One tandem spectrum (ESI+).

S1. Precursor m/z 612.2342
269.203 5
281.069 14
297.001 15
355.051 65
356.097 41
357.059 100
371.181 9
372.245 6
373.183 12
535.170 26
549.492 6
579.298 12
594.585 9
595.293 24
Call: Likely siloxane background ion. A better scan would help confirm this. Eluted at 40.9 min.

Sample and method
Source: Mus musculus
Acquired on: LTQ Orbitrap Velos Pro
Material: lung
Method: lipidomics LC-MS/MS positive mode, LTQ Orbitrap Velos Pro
Time: 2 days
Dataset: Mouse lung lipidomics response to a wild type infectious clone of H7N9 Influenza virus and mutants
Keywords: omics, lipidomics, H7N9
Accession: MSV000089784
